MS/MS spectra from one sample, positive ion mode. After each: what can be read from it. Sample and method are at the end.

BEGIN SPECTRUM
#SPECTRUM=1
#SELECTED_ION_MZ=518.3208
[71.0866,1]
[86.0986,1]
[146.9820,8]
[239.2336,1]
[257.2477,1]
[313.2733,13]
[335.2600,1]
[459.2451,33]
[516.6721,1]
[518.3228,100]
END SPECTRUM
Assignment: Tentatively the lipid LPC 16:0 (C24H50NO7P, [M+Na]+). Confidence 0.63. Eluted at 1.5 min.
Fragment ions: 146.9820 C2H5NaO4P+ | 313.2733 C19H37O3+ | 459.2451 C21H41NaO7P+ | 518.3228 precursor

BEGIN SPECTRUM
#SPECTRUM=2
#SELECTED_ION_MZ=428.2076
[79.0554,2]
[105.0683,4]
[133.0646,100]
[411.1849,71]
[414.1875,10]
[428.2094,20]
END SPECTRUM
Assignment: Tentative formulas, best first: C21H34NO6S+ 0.31. Eluted at 1.2 min.

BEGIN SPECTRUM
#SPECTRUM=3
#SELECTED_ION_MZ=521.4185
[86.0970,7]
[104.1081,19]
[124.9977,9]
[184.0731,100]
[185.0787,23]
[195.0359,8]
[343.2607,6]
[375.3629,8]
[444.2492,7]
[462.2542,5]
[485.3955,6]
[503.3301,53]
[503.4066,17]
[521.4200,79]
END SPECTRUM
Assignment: Low-mass fragments fit 104.1081 C5H14NO+, 86.0970 C5H12N+. Possible markers: 104.1081 (choline). Eluted at 1.5 min.

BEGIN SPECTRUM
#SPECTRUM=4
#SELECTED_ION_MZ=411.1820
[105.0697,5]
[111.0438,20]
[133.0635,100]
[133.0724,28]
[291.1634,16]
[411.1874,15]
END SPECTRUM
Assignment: Ion formula probably C24H27O6+. This scan alone may not settle the call. Eluted at 1.2 min.

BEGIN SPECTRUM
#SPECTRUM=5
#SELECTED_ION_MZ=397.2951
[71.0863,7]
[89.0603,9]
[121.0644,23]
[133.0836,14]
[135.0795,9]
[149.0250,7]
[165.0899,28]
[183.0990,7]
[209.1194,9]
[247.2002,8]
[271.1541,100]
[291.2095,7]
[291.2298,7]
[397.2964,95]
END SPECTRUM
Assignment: Ion formula probably C23H41O5+. This ion alone may not settle the call. Confidence 0.86. Eluted at 1.6 min.
Fragment ions: 71.0863 C5H11+ | 121.0644 C8H9O+ | 135.0795 C9H11O+ | 165.0899 C10H13O2+ | 271.1541 C14H23O5+ | 397.2964 precursor

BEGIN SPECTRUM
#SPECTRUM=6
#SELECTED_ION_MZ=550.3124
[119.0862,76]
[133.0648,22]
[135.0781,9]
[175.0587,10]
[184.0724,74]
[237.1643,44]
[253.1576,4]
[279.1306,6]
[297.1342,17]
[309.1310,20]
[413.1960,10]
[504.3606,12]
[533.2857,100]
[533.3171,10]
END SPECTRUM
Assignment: Neutral losses: NH3 to 533.2857. Low-mass fragments fit 119.0862 C9H11+. Tentative formulas, best first: C28H44N3O8+ 0.24; C31H45NNaO6+ 0.09. Eluted at 1.8 min.

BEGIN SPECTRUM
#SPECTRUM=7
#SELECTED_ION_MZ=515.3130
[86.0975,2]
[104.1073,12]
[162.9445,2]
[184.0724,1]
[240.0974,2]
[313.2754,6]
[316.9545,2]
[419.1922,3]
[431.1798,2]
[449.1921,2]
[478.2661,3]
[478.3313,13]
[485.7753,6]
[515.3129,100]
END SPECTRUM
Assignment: Low-mass fragments fit 104.1073 C5H14NO+, 86.0975 C5H12N+. Possible markers: 104.1073 (choline). Eluted at 1.6 min.

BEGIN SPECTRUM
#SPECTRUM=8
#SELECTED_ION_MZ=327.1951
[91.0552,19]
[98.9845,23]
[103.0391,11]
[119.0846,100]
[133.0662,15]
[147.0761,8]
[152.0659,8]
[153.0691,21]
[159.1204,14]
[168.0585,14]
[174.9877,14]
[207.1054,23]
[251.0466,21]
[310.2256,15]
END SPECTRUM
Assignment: Ion formula probably C21H27O3+. This scan alone may not settle the call. Confidence 0.71. Eluted at 1.2 min.
Fragment ions: 91.0552 C7H7+ | 103.0391 C4H7O3+ | 119.0846 C9H11+ | 153.0691 C12H9+

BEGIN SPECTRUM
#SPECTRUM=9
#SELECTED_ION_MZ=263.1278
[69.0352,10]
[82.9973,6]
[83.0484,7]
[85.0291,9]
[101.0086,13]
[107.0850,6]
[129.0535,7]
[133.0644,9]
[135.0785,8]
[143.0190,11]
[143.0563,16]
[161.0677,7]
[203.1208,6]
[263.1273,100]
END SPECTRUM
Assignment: Ion formula probably C15H19O4+. This scan alone may not settle the call. Eluted at 1.2 min.

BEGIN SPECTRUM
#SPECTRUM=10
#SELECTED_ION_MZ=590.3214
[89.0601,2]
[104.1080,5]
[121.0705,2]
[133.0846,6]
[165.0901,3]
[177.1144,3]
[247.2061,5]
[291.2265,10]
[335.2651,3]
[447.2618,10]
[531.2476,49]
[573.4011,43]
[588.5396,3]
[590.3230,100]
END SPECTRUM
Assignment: Probably LPC 22:6, C30H50NO7P, as [M+Na]+. Eluted at 1.3 min.

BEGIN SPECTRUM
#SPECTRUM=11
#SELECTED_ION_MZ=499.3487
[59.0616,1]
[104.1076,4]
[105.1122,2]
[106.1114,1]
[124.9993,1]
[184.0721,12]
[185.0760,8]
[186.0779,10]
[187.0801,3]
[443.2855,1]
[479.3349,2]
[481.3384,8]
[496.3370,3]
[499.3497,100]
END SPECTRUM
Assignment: Neutral losses: H2O to 481.3384. Low-mass fragments fit 104.1076 C5H14NO+, 59.0616 C2H7N2+. Possible markers: 104.1076 (choline). Tentative formulas, best first: C23H52N2O7P+ 0.35. Eluted at 1.6 min.

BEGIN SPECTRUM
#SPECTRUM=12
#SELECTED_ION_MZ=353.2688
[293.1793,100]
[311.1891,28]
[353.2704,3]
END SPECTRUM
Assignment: Ion formula probably C21H37O4+. This ion alone may not settle the call. Much of the strong signal is not assigned to this ion. Eluted at 1.7 min.

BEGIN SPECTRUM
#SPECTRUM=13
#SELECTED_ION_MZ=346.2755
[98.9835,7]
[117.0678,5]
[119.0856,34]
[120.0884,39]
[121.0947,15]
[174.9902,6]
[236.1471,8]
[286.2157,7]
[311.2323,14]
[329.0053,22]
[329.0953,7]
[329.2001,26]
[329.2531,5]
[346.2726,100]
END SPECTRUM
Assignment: Ion formula probably C22H36NO2+. This scan alone may not settle the call. Eluted at 1.7 min.

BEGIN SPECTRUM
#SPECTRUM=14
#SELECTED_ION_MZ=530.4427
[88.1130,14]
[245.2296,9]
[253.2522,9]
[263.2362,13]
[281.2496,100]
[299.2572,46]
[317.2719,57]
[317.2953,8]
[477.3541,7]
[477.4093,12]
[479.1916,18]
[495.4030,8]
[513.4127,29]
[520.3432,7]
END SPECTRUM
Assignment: C30H60NO6+; most likely C30H56O6 as [M+NH4]+. No structure assigned. Confidence 0.82. Eluted at 1.3 min.
Fragment ions: 253.2522 C17H33O+ | 263.2362 C18H31O+ | 281.2496 C18H33O2+ | 299.2572 C18H35O3+ | 495.4030 C30H55O5+ | 513.4127 C30H57O6+

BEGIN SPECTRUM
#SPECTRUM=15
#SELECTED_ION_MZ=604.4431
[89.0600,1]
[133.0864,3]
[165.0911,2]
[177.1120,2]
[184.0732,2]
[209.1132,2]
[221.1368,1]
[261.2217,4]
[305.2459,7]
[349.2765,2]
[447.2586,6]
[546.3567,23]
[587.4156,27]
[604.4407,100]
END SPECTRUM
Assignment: Ion formula probably C32H62NO9+. Confidence 0.59. Eluted at 1.6 min.
Possible structures for C32H58O9 [M+NH4]+ (probability): CCCCCCCCCCc1ccc(OCCOCCOCCOCCOCCOCCOCCOCCO)cc1 (in silico), p=0.17 | none of these, p=0.83
Fragment ions: 165.0911 C10H13O2+ | 261.2217 C18H29O+ | 305.2459 C20H33O2+ | 447.2586 C22H39O9+ | 587.4156 C32H59O9+ | 604.4407 precursor

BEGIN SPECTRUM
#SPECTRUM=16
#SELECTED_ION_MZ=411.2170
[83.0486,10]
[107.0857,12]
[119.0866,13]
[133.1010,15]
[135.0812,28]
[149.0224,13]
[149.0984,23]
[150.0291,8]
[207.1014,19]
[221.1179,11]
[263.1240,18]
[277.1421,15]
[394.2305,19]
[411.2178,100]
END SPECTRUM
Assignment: Low-mass fragments fit 135.0812 C9H11O+, 133.1010 C10H13+, 119.0866 C9H11+, 107.0857 C8H11+. Eluted at 1.5 min.

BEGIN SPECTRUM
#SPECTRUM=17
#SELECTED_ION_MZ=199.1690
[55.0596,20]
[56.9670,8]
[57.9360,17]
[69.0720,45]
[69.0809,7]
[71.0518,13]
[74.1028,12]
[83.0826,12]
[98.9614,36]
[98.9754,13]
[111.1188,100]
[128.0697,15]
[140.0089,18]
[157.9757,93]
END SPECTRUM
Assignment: Ion formula probably C12H23O2+. The call may need more than this one scan. Much of the strong signal is not assigned to this ion. Eluted at 1.7 min.

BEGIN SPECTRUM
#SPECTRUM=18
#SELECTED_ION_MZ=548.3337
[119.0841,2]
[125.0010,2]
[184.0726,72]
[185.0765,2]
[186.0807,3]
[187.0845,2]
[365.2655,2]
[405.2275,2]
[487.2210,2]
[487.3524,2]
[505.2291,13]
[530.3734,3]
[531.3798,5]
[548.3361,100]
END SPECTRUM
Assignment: Ion formula probably C27H51NO8P+. Confidence 0.82. Eluted at 1.3 min.
Fragment ions: 184.0726 C5H15NO4P+ | 548.3361 precursor

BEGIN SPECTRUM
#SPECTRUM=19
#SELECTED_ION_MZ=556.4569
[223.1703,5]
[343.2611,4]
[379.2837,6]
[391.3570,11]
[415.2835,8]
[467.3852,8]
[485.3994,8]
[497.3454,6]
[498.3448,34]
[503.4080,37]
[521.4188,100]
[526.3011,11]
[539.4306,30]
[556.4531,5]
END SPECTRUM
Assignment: Ion formula probably C32H62NO6+. Confidence 0.59. Eluted at 1.6 min.
Possible structures for C32H58O6 [M+NH4]+ (probability): 13,20-dioxodotriacontanedioic acid, O=C(O)CCCCCCCCCCCC(=O)CCCCCCC(=O)CCCCCCCCCCCC(=O)O, p=0.34 | none of these, p=0.66
Fragment ions: 223.1703 C14H23O2+ | 391.3570 C26H47O2+ | 467.3852 C32H51O2+ | 485.3994 C32H53O3+ | 503.4080 C32H55O4+ | 521.4188 C32H57O5+ | 539.4306 C32H59O6+ | 556.4531 precursor

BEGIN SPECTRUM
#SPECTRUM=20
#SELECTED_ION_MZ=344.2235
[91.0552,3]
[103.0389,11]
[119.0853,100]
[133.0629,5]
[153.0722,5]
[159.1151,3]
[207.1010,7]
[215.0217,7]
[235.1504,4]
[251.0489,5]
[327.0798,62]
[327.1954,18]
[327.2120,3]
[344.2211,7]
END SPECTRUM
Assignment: Low-mass fragments fit 119.0853 C9H11+, 103.0389 C4H7O3+. Eluted at 1.2 min.

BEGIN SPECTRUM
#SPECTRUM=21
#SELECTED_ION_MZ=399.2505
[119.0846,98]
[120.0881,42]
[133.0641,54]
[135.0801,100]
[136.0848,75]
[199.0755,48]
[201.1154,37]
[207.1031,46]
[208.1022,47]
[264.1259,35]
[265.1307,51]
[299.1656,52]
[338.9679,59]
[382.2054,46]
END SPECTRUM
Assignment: Ion formula probably C18H40O7P+. This scan alone may not settle the call. Eluted at 1.2 min.

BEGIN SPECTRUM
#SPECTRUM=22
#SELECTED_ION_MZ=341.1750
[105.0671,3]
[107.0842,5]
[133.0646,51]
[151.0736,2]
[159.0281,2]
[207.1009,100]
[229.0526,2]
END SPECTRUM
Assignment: C21H25O4+; most likely C21H24O4 as [M+H]+. No structure assigned. Confidence 0.75. Eluted at 1.3 min.
Possible structures for C21H24O4 [M+H]+ (probability): Bisphenol A diglycidyl ether, CC(C)(c1ccc(OCC2CO2)cc1)c1ccc(OCC2CO2)cc1, p=0.16 | none of these, p=0.84
Fragment ions: 133.0646 C9H9O+ | 207.1009 C12H15O3+

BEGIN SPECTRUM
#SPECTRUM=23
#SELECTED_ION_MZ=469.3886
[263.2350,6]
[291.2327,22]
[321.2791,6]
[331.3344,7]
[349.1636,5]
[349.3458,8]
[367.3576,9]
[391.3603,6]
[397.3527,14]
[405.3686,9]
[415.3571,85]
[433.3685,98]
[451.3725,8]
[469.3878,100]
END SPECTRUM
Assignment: C28H53O5+; most likely C28H52O5 as [M+H]+. No structure assigned. Confidence 0.85. Eluted at 1.5 min.
Fragment ions: 321.2791 C21H37O2+ | 331.3344 C24H43+ | 349.3458 C24H45O+ | 367.3576 C24H47O2+ | 391.3603 C26H47O2+ | 415.3571 C28H47O2+ | 433.3685 C28H49O3+ | 469.3878 precursor

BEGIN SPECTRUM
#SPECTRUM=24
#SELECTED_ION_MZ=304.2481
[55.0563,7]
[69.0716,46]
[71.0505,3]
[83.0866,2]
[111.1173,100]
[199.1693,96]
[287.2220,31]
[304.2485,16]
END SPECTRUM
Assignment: Likely 2,2,4-Trimethyl-1,3-pentadienol diisobutyrate, CC(C)C(=O)OCC(C)(C)C(OC(=O)C(C)C)C(C)C (C16H30O4, [M+NH4]+). Class: Carboxylic acids and derivatives. Confidence 0.89. Eluted at 1.6 min.
Possible structures for C16H30O4 [M+NH4]+ (probability): 2,2,4-Trimethyl-1,3-pentadienol diisobutyrate, CC(C)C(=O)OCC(C)(C)C(OC(=O)C(C)C)C(C)C, p=0.89 | none of these, p=0.11
Fragment ions: 111.1173 C8H15+ | 199.1693 C12H23O2+ | 287.2220 C16H31O4+ | 304.2485 precursor

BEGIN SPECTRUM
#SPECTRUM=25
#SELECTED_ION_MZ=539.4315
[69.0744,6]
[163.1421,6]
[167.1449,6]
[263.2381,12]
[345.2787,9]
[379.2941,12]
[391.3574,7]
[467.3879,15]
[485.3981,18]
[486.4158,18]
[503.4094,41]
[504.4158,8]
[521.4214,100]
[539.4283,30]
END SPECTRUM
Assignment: Ion formula probably C32H59O6+. Confidence 0.77. Eluted at 1.6 min.
Possible structures for C32H58O6 [M+H]+ (probability): 13,20-dioxodotriacontanedioic acid, O=C(O)CCCCCCCCCCCC(=O)CCCCCCC(=O)CCCCCCCCCCCC(=O)O, p=0.10 | none of these, p=0.90
Fragment ions: 263.2381 C18H31O+ | 391.3574 C26H47O2+ | 467.3879 C32H51O2+ | 485.3981 C32H53O3+ | 503.4094 C32H55O4+ | 521.4214 C32H57O5+ | 539.4283 precursor

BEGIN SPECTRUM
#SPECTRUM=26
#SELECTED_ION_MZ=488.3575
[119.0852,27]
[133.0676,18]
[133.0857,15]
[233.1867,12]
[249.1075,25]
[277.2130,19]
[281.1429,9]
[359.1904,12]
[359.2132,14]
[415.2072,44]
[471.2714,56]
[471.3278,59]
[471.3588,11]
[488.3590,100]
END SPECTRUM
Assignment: Composition C26H50NO7+; not identified further. This scan alone may not settle the call. Eluted at 1.3 min.

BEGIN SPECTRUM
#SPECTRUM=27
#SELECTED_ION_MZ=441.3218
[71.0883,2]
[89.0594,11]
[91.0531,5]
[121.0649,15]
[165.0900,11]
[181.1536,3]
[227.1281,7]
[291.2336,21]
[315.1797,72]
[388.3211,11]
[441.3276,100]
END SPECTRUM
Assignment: Low-mass fragments fit 89.0594 C4H9O2+. Tentative formulas, best first: C25H45O6+ 0.44. Eluted at 1.6 min.

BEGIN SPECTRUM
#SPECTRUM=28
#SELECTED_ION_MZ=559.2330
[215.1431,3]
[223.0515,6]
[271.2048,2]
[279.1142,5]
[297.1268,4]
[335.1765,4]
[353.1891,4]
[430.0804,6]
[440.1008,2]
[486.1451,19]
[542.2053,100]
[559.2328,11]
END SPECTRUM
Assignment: Neutral losses: NH3 to 542.2053. Eluted at 1.4 min.

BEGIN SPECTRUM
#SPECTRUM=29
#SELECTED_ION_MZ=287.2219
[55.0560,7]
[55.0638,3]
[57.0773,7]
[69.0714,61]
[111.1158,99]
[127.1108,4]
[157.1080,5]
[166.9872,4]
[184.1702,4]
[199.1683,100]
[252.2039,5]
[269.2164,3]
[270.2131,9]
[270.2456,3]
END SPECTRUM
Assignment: Ion formula probably C16H31O4+. This ion alone may not settle the call. Confidence 0.81. Eluted at 1.7 min.
Fragment ions: 111.1158 C8H15+ | 199.1683 C12H23O2+

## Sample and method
Organism: Homo sapiens
Sample: time: visit 1; material: plasma; clinical group: metabolic syndrome
Study: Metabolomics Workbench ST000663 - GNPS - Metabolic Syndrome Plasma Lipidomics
Keywords: Metabolomics Workbench, ST000663, MS analysis
MassIVE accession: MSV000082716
